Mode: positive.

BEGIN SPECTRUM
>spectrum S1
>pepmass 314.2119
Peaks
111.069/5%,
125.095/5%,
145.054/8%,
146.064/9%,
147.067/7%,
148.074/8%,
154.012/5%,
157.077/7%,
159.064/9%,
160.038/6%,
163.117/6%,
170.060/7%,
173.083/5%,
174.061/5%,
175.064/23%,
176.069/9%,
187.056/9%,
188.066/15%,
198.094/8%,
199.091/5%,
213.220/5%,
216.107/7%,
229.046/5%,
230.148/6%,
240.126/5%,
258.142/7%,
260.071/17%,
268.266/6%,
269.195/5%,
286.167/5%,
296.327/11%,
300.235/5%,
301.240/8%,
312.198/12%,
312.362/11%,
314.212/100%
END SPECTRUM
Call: Tentative composition C20H28NO2+. RT = 6.9 min

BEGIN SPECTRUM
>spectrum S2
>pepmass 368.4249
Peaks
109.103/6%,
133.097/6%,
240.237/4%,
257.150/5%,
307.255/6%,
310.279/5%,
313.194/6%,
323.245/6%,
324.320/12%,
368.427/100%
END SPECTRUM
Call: Tentative composition C25H54N+. This scan alone may not settle the call. RT = 7.0 min

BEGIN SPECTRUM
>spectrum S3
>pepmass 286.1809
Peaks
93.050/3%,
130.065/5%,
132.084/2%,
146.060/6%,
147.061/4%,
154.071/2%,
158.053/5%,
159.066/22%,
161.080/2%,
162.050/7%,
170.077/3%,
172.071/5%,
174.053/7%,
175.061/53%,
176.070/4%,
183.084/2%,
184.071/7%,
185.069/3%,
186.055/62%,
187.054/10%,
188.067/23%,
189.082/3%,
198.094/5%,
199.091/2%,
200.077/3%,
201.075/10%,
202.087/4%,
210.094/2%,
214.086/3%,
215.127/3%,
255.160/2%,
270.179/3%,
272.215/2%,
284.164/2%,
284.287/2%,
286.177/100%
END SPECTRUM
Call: Likely formula C18H23NO2 ([M+H]+, ion C18H24NO2+). Class: Quinolines and derivatives. RT = 6.8 min.
Chance of each structure for C18H23NO2 [M+H]+: 0.35 CCCCCC=CCc1c(C)c(O)c2ccccc2[n+]1[O-]; 0.08 1-hydroxy-2-(non-1-en-1-yl)quinolin-4-one, CCCCCCCC=Cc1cc(=O)c2ccccc2n1O; 0.04 1-hydroxy-2-[(E)-non-2-enyl]quinolin-4-one, CCCCCCC=CCc1cc(=O)c2ccccc2n1O; 0.53 something else
Annotated peaks: 286.177: C18H24NO2+ (precursor); 214.086: C13H12NO2+ loss of C5H12; 202.087: C12H12NO2+ loss of C6H12; 198.094: C13H12NO+ loss of C5H12O; 186.055: C11H8NO2+; 176.070: C10H10NO2+; 146.060: C9H8NO+; 130.065: C9H8N+

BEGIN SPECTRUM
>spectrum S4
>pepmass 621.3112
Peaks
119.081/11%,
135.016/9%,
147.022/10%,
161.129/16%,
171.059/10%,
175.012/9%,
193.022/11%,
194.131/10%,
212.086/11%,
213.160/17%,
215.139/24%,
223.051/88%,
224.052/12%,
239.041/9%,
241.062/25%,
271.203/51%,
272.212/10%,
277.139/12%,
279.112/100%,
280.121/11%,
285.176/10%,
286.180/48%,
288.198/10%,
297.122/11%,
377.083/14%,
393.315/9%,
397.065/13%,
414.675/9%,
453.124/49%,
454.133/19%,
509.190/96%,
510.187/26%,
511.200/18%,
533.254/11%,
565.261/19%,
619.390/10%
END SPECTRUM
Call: Likely formula C33H50O7P2 ([M+H]+, ion C33H51O7P2+). This scan alone may not settle the call. RT = 7.2 min.
Chance of each structure for C33H50O7P2 [M+H]+: 0.10 CC(C)(C)c1ccc(OP2OCC3(CO2)COP(=O)(Oc2ccc(C(C)(C)C)cc2C(C)(C)C)OC3)c(C(C)(C)C)c1; 0.90 something else
Annotated peaks: 533.254: C29H43O5P2+ loss of C4H8O2; 511.200: C25H37O7P2+; 509.190: C25H35O7P2+; 453.124: C21H27O7P2+; 397.065: C17H19O7P2+; 297.122: C15H22O4P+; 271.203: C19H27O+; 241.062: C11H14O4P+

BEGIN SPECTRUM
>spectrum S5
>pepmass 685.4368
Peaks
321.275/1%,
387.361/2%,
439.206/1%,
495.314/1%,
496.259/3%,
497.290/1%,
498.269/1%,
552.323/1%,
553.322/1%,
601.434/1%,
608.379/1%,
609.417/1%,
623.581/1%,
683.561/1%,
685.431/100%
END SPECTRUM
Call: Tentative composition C42H63NaO4P+. Class: Organic phosphoric acids and derivatives. Another ion of the same compound would help confirm this. RT = 7.6 min.
Annotated peaks: 685.431: C42H63NaO4P+ (precursor); 439.206: C26H32O4P+

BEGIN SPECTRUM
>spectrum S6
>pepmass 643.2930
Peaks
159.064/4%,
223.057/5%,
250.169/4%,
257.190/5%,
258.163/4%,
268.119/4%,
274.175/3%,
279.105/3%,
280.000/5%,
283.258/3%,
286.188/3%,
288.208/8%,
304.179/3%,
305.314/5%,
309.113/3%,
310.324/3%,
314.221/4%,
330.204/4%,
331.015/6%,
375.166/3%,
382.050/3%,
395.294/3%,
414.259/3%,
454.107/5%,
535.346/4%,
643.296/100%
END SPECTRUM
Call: Likely formula C33H50O7P2 ([M+Na]+, ion C33H50NaO7P2+). Another ion of the same compound would help confirm this. RT = 7.1 min

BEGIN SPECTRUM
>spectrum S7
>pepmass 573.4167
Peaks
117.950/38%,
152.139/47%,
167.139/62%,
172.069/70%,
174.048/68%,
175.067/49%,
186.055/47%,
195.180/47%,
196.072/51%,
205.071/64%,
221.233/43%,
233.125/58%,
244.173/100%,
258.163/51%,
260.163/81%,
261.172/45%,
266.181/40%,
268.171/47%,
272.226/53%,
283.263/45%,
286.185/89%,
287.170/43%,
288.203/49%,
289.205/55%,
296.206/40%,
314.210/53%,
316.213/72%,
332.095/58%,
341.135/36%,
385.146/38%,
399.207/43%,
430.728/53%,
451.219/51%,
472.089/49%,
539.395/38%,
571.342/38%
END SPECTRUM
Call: Tentative composition C33H58NaO6+. Another ion of the same compound would help confirm this. RT = 6.7 min

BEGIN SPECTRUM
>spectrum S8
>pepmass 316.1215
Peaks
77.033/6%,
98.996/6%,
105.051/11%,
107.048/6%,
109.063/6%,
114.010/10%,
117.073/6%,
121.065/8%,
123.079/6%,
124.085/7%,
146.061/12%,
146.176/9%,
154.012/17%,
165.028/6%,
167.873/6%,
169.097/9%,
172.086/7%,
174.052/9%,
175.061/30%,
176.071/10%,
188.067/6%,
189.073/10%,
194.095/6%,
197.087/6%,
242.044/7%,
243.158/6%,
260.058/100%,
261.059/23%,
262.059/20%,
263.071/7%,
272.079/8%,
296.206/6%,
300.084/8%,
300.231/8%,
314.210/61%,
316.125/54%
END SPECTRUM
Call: [M+H]+ of C17H18ClN3O; best candidate, uncertain: Bumetrizole, Cc1cc(-n2nc3ccc(Cl)cc3n2)c(O)c(C(C)(C)C)c1. RT = 7.0 min

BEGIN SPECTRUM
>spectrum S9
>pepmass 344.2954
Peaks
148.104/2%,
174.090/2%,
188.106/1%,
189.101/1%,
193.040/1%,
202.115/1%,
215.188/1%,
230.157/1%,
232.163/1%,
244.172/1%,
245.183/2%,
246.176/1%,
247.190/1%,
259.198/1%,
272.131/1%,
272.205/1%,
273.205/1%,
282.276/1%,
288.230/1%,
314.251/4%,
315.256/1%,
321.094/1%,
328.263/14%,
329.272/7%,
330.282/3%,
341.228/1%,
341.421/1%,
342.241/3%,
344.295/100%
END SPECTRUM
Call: Tentative composition C23H38NO+. RT = 7.4 min.
Annotated peaks: 344.295: C23H38NO+ (precursor); 330.282: C22H36NO+ loss of CH2; 328.263: C22H34NO+ loss of CH4; 314.251: C21H32NO+ loss of C2H6; 288.230: C19H30NO+ loss of C4H8; 230.157: C15H20NO+; 188.106: C12H14NO+; 174.090: C11H12NO+

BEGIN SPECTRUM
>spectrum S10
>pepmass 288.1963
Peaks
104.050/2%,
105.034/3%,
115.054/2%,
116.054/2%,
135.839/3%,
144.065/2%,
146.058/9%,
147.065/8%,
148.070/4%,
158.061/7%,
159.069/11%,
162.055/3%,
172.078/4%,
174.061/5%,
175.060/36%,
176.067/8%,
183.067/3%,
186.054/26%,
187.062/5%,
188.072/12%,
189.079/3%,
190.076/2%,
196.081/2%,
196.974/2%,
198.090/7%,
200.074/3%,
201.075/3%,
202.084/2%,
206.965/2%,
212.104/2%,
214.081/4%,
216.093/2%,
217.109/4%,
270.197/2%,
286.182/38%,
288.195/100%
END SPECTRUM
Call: Ion formula C18H26NO2+; adduct and structure open. RT = 7.2 min

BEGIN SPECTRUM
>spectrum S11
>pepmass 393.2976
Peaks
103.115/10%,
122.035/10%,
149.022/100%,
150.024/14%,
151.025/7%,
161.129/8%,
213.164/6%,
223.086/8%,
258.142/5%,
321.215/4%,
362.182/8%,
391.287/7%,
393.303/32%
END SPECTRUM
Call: Tentative composition C22H42NaO4+. This scan alone may not settle the call. RT = 7.1 min

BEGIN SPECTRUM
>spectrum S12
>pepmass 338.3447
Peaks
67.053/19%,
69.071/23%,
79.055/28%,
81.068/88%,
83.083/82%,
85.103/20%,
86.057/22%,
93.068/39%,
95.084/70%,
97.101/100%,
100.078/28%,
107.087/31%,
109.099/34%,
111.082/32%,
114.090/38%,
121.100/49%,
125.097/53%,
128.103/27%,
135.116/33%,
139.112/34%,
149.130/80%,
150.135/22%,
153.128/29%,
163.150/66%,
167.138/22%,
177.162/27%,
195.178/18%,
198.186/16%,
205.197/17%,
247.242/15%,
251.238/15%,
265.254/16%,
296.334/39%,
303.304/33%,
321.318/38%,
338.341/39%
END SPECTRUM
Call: Likely formula C22H43NO ([M+H]+, ion C22H44NO+). Class: Fatty Acyls. RT = 7.2 min.
Annotated peaks: 338.341: C22H44NO+ (precursor); 321.318: C22H41O+ loss of NH3; 303.304: C22H39+ loss of H2O + NH3; 296.334: C20H42N+ loss of C2H2O; 265.254: C18H33O+ loss of C4H11N; 251.238: C17H31O+ loss of C5H13N; 198.186: C12H24NO+; 177.162: C13H21+; 163.150: C12H19+; 153.128: C10H17O+; 139.112: C9H15O+; 135.116: C10H15+; 125.097: C8H13O+; 121.100: C9H13+; 114.090: C6H12NO+; 111.082: C7H11O+; 109.099: C8H13+; 107.087: C8H11+; 97.101: C7H13+; 95.084: C7H11+; 93.068: C7H9+; 79.055: C6H7+; 69.071: C5H9+; 67.053: C5H7+

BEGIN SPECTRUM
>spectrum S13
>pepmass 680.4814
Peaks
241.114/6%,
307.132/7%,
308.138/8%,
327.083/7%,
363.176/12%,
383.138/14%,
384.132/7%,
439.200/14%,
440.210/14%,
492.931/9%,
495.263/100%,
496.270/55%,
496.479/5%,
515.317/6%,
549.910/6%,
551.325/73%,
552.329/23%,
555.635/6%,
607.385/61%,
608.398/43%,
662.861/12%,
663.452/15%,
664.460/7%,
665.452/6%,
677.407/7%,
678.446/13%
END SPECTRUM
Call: [M+NH4]+ of C42H63O4P, probably Tris(2,4-di-tert-butylphenyl)phosphate, CC(C)(C)c1ccc(OP(=O)(Oc2ccc(C(C)(C)C)cc2C(C)(C)C)Oc2ccc(C(C)(C)C)cc2C(C)(C)C)c(C(C)(C)C)c1. Class: Organic phosphoric acids and derivatives. RT = 7.6 min.
Chance of each structure for C42H63O4P [M+NH4]+: 0.77 Tris(2,4-di-tert-butylphenyl)phosphate, CC(C)(C)c1ccc(OP(=O)(Oc2ccc(C(C)(C)C)cc2C(C)(C)C)Oc2ccc(C(C)(C)C)cc2C(C)(C)C)c(C(C)(C)C)c1; 0.23 something else
Annotated peaks: 663.452: C42H64O4P+ loss of NH3; 607.385: C38H56O4P+ loss of C4H11N; 551.325: C34H48O4P+; 495.263: C30H40O4P+; 439.200: C26H32O4P+; 384.132: C21H23NO4P+; 383.138: C22H24O4P+; 308.138: C16H23NO3P+

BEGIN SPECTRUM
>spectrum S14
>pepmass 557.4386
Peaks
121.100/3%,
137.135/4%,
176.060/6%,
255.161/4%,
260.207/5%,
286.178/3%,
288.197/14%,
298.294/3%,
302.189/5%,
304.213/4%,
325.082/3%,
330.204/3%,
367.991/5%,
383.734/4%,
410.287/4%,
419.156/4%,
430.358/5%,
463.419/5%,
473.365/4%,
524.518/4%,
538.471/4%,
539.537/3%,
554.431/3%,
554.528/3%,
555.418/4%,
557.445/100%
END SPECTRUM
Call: Tentative composition C30H62NaO7+. Another ion of the same compound would help confirm this. RT = 7.3 min

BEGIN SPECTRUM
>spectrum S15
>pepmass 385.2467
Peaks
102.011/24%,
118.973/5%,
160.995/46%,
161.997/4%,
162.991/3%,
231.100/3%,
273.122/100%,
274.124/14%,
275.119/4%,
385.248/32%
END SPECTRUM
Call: Likely formula C19H36N4S2 ([M+H]+, ion C19H37N4S2+). RT = 7.3 min.
Chance of each structure for C19H36N4S2 [M+H]+: 0.23 4,6-bis(octylsulfanyl)-1,3,5-triazin-2-amine, CCCCCCCCSc1nc(N)nc(SCCCCCCCC)n1; 0.09 6-(dioctylamino)-1H-1,3,5-triazine-2,4-dithione, CCCCCCCCN(CCCCCCCC)c1nc(=S)[nH]c(=S)[nH]1; 0.07 CCCCC(CC)CSc1nc(N)nc(SCC(CC)CCCC)n1 (in silico); 0.03 6-[bis(2-ethylhexyl)amino]-1H-1,3,5-triazine-2,4-dithione, CCCCC(CC)CN(CC(CC)CCCC)c1nc(=S)[nH]c(=S)[nH]1; 0.58 something else
Annotated peaks: 385.248: C19H37N4S2+ (precursor); 273.122: C11H21N4S2+; 118.973: C2H3N2S2+

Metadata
Source: Pseudomonas aeruginosa
Acquired on: microTOF LC
Preparation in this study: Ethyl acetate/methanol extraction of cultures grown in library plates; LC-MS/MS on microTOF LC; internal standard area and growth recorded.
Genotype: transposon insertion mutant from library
Extract: ethyl acetate/methanol
Strain: PA14
Data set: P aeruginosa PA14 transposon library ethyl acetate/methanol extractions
